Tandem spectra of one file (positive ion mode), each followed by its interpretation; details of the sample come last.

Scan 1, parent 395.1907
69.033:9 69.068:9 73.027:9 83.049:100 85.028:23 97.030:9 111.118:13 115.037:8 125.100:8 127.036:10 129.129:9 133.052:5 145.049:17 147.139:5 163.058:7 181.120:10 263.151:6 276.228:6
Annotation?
Fragments with one fitting formula: 111.118 C8H15+, 69.068 C5H9+. Formula: undetermined. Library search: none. Observed at 306 s.

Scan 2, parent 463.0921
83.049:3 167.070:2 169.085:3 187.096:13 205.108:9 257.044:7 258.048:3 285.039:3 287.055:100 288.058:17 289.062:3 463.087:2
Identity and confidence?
Ion C21H19O12+, likely [M+H]+ of C21H18O12; structure open. Class: Flavonoids. Observed at 323 s.
Chance of each structure: Scutellarein-7-glucuronide, O=C(O)C1OC(Oc2cc3oc(-c4ccc(O)cc4)cc(=O)c3c(O)c2O)C(O)C(O)C1O as [M+H]+ (0.26) | O=C(O)C1OC(Oc2cc3c(O)cc(O)cc3[o+]c2-c2ccc(O)c(O)c2)C(O)C(O)C1O as [M]+ (0.04) | something else (0.70)
Peak formulas, by exact mass: m/z 463.087 C21H19O12+ precursor | m/z 287.055 C15H11O6+ (C6H8O6 lost) | m/z 257.044 C14H9O5+

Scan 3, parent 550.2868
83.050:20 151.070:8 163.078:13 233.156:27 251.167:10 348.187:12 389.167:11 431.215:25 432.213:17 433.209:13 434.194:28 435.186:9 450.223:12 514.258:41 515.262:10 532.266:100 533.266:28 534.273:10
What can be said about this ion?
Mass differences fit 2 H2O to 514.258. Fragments with one fitting formula: 83.050 C5H7O+. Formula: undetermined. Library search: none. Observed at 333 s.

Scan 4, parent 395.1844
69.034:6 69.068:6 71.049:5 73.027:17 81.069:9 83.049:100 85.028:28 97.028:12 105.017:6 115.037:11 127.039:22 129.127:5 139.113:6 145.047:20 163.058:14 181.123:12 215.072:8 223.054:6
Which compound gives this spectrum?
Fragments with one fitting formula: 105.017 C3H5O4+, 73.027 C3H5O2+, 69.068 C5H9+. Formula: undetermined. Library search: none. Observed at 304 s.

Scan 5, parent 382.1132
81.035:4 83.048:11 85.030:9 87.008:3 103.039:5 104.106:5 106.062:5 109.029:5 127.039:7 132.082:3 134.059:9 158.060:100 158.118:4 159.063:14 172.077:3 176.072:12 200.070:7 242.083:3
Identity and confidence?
Formula candidates: C21H20NO4S+ 0.52. If right, neutral C21H19NO4S, [M+H]+. Under C21H20NO4S+: peaks explained: 200.070 C12H10NO2+, 158.060 C10H8NO+, 134.059 C8H8NO+, 127.039 C6H7O3+, 109.029 C6H5O2+, 103.039 C4H7O3+, 83.048 C5H7O+. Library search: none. Observed at 340 s.

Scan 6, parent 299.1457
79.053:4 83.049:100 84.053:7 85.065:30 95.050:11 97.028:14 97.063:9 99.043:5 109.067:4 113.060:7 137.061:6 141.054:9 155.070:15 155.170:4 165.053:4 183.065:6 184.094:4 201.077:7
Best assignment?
Fragments with one fitting formula: 113.060 C6H9O2+. Formula candidates: C10H23N2O8+ 0.10. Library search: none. Observed at 296 s.

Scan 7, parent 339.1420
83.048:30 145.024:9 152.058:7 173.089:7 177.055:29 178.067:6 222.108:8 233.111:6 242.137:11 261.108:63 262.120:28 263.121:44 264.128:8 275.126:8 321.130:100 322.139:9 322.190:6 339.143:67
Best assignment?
Mass differences fit H2O to 321.130. Formula: undetermined. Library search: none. Observed at 325 s.

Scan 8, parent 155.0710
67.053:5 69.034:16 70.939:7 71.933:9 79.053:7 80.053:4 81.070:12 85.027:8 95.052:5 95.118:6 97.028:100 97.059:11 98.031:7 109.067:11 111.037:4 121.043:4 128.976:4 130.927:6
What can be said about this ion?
Mass differences fit C2H2O3 to 81.070. Formula candidates: C8H11O3+ 0.77. If right, neutral C8H10O3, [M+H]+. Under C8H11O3+: assigned ions: 97.028 C5H5O2+, 85.027 C4H5O2+, 81.070 C6H9+, 79.053 C6H7+, 69.034 C4H5O+, 67.053 C5H7+. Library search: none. Observed at 332 s.

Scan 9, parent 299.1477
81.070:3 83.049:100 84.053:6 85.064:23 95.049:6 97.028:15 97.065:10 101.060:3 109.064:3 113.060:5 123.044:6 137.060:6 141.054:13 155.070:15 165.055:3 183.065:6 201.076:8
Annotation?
Formula candidates: C15H23O6+ 0.10. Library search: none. Observed at 352 s.

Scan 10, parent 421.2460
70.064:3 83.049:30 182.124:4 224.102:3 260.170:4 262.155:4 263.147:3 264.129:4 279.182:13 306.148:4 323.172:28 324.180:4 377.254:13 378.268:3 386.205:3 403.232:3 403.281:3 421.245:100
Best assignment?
Mass differences fit H2O + NH3 to 386.205, CO2 to 377.254. Fragments with one fitting formula: 70.064 C4H8N+. Formula: undetermined. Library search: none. Observed at 352 s.

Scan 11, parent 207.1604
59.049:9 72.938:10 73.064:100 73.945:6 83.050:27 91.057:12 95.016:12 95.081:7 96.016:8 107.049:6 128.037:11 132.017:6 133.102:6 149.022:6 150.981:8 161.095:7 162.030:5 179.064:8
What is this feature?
Ion formula probably C10H23O4+. Observed at 335 s.
Chance of each structure for C10H22O4 [M+H]+: COCC(C)OCC(C)OCC(C)O (0.10) | 2-[2-(2-methoxypropoxy)propoxy]propan-1-ol, COC(C)COC(C)COC(C)CO (0.03) | something else (0.87)
Peak formulas, by exact mass: m/z 83.050 C5H7O+ (C5H16O3 lost) | m/z 73.064 C4H9O+ (C6H14O3 lost) | m/z 59.049 C3H7O+ (C7H16O3 lost)

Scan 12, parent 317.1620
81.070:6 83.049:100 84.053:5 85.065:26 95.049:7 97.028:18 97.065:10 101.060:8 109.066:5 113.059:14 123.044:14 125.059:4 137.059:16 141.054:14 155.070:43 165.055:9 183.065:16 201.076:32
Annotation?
Ion formula probably C16H21N4O3+. The call may need more than this one scan. Observed at 324 s.
Peak formulas, by exact mass: m/z 201.076 C10H9N4O+ (C6H12O2 lost) | m/z 183.065 C10H7N4+ (C6H14O3 lost) | m/z 165.055 C9H9O3+ (C7H12N4 lost) | m/z 155.070 C8H11O3+ (C8H10N4 lost) | m/z 141.054 C7H9O3+ (C9H12N4 lost) | m/z 137.059 C8H9O2+ (C8H12N4O lost) | m/z 123.044 C7H7O2+ (C9H14N4O lost) | m/z 113.059 C6H9O2+ | m/z 109.066 C7H9O+ | m/z 101.060 C5H9O2+ | m/z 97.065 C6H9O+ | m/z 97.028 C5H5O2+ | m/z 95.049 C6H7O+ | m/z 85.065 C5H9O+ | m/z 83.049 C5H7O+ | m/z 81.070 C6H9+

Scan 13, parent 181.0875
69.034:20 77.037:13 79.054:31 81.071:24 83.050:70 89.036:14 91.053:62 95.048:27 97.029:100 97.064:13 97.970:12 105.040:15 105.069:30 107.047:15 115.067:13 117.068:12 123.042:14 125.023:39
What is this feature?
Ion C10H13O3+, likely [M+H]+ of C10H12O3; structure open. Observed at 348 s.
Chance of each structure for C10H12O3 [M+H]+: 4-(4-methyl-2-oxopent-3-enyl)-2H-furan-5-one, CC(C)=CC(=O)CC1=CCOC1=O (0.45) | 3-methyl-3-(3-methylbut-2-enoyl)furan-2-one, CC(C)=CC(=O)C1(C)C=COC1=O (0.09) | something else (0.46)
Peak formulas, by exact mass: m/z 125.023 C6H5O3+ (C4H8 lost) | m/z 117.068 C9H9+ (CH2O2 + H2O lost) | m/z 107.047 C7H7O+ (C3H6O2 lost) | m/z 105.069 C8H9+ (C2H4O3 lost) | m/z 97.064 C6H9O+ (C4H4O2 lost) | m/z 97.029 C5H5O2+ (C5H8O lost) | m/z 95.048 C6H7O+ (C4H6O2 lost) | m/z 91.053 C7H7+ (C3H6O3 lost) | m/z 83.050 C5H7O+ (C5H6O2 lost) | m/z 81.071 C6H9+ (C4H4O3 lost) | m/z 79.054 C6H7+ (C4H6O3 lost) | m/z 77.037 C6H5+ (C4H8O3 lost) | m/z 69.034 C4H5O+ (C6H8O2 lost)

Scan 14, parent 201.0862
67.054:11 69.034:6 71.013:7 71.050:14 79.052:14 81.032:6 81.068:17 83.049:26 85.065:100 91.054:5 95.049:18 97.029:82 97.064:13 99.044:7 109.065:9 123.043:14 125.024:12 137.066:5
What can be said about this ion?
Fragments with one fitting formula: 71.013 C3H3O2+. Formula candidates: C8H13N2O4+ 0.16. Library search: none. Observed at 342 s.

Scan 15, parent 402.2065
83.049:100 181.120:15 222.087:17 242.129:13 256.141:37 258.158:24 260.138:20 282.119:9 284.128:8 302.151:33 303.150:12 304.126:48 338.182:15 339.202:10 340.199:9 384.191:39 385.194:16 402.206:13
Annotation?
Mass differences fit H2O to 384.191. Formula candidates: C18H32N3O5S+ 0.20. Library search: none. Observed at 322 s.

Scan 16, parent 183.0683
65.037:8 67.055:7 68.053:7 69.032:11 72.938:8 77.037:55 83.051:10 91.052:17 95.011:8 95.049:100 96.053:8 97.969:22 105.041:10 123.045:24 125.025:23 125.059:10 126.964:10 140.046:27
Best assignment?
Mass differences fit C2H4O2 to 123.045. Fragments with one fitting formula: 67.055 C5H7+. Formula: undetermined. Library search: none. Observed at 298 s.

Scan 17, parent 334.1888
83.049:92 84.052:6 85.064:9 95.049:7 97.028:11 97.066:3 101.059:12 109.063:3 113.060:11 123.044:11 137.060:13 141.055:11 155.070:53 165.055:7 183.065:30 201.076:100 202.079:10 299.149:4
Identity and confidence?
Ion formula probably C15H28NO7+. The call may need more than this one scan. Observed at 327 s.
Peak formulas, by exact mass: m/z 201.076 C9H13O5+ (C6H15NO2 lost) | m/z 183.065 C9H11O4+ (C6H17NO3 lost) | m/z 165.055 C9H9O3+ (C6H19NO4 lost) | m/z 155.070 C8H11O3+ (C7H17NO4 lost) | m/z 141.055 C7H9O3+ (C8H19NO4 lost) | m/z 137.060 C8H9O2+ (C7H19NO5 lost) | m/z 123.044 C7H7O2+ | m/z 113.060 C6H9O2+ | m/z 101.059 C5H9O2+ | m/z 97.028 C5H5O2+ | m/z 95.049 C6H7O+ | m/z 85.064 C5H9O+ | m/z 83.049 C5H7O+

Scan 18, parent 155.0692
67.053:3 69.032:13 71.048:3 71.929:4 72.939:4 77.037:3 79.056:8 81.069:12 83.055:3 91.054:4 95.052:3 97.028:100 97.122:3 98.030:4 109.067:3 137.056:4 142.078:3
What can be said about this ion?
Formula candidates: C6H12NaO3+ 0.12. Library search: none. Observed at 350 s.

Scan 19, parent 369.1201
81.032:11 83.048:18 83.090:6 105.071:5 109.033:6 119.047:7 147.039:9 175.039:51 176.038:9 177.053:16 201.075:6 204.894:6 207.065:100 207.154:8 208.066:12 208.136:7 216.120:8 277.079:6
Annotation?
Ion C17H21O9+, likely [M+H]+ of C17H20O9; structure open. Observed at 317 s.
Peak formulas, by exact mass: m/z 207.065 C11H11O4+ (C6H10O5 lost) | m/z 201.075 C9H13O5+ (C8H8O4 lost) | m/z 177.053 C10H9O3+ (C7H12O6 lost) | m/z 175.039 C10H7O3+ (C7H14O6 lost) | m/z 119.047 C8H7O+ | m/z 83.048 C5H7O+ | m/z 81.032 C5H5O+

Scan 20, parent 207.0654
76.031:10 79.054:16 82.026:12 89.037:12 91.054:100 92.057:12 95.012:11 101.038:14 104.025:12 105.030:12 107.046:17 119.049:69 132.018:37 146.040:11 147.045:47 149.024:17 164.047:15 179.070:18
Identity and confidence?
Likely Sinapic acid, COc1cc(C=CC(=O)O)cc(OC)c1O or a close isomer (C11H12O5, [M+H-H2O]+). Class: Cinnamic acids and derivatives. Observed at 317 s.
Chance of each structure for C11H12O5 [M+H-H2O]+: Sinapic acid, COc1cc(C=CC(=O)O)cc(OC)c1O (0.18) | something else (0.82)
Peak formulas, by exact mass: m/z 179.070 C10H11O3+ (CO lost) | m/z 149.024 C8H5O3+ (C3H6O lost) | m/z 147.045 C9H7O2+ (C2H4O2 lost) | m/z 119.049 C8H7O+ (C3H4O3 lost) | m/z 101.038 C8H5+ (C3H6O4 lost) | m/z 95.012 C5H3O2+ (C6H8O2 lost) | m/z 91.054 C7H7+ (C4H4O4 lost) | m/z 89.037 C7H5+ (C4H6O4 lost) | m/z 79.054 C6H7+ (C5H4O4 lost)

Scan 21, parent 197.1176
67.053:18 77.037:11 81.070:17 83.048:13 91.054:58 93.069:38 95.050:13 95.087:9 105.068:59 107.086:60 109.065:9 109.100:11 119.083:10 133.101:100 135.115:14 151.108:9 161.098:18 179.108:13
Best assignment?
Ion formula probably C9H18NaO3+. Observed at 350 s.
Peak formulas, by exact mass: m/z 151.108 C8H16NaO+ (CH2O2 lost) | m/z 109.100 C8H13+ (CH5NaO3 lost) | m/z 109.065 C7H9O+ (C2H9NaO2 lost) | m/z 107.086 C8H11+ (CH7NaO3 lost) | m/z 95.087 C7H11+ (C2H7NaO3 lost) | m/z 95.050 C6H7O+ (C3H11NaO2 lost) | m/z 93.069 C7H9+ (C2H9NaO3 lost) | m/z 91.054 C7H7+ (C2H11NaO3 lost) | m/z 81.070 C6H9+ (C3H9NaO3 lost)

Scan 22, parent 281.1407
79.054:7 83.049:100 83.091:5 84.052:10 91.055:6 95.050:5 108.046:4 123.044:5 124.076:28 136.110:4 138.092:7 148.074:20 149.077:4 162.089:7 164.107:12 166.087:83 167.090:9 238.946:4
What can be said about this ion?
Fragments with one fitting formula: 124.076 C7H10NO+, 91.055 C7H7+, 79.054 C6H7+. Formula: undetermined. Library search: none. Observed at 344 s.

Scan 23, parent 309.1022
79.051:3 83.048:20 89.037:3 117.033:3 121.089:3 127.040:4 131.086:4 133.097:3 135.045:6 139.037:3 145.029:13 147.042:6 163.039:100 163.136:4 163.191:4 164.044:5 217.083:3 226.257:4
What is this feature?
Formula candidates: C13H17N4O3S+ 0.11. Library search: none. Observed at 359 s.

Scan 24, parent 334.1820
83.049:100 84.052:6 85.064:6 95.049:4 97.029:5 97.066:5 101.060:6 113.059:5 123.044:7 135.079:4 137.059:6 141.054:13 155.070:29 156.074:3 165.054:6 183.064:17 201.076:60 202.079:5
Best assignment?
Formula candidates: C15H29NO5P+ 0.17; C14H28N3O4S+ 0.10. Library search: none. Observed at 349 s.

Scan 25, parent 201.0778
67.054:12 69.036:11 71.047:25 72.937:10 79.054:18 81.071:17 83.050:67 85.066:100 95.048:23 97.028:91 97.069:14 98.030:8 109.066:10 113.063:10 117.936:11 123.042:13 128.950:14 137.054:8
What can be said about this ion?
Formula candidates: C10H9N4O+ 0.58; C9H13O5+ 0.42. If right, neutral C10H8N4O, [M+H]+. Under C10H9N4O+: assigned ions: 95.048 C6H7O+, 79.054 C6H7+. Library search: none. Observed at 328 s.

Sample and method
Organisms in the study include: Myoporeae, Eremophila, Bontia daphnoides, Myoporum
Mass spectrometer: micrOTOF-Q II
Preparation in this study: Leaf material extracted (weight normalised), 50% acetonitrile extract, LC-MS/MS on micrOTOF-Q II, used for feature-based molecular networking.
Run details: material: leaf extract
Title: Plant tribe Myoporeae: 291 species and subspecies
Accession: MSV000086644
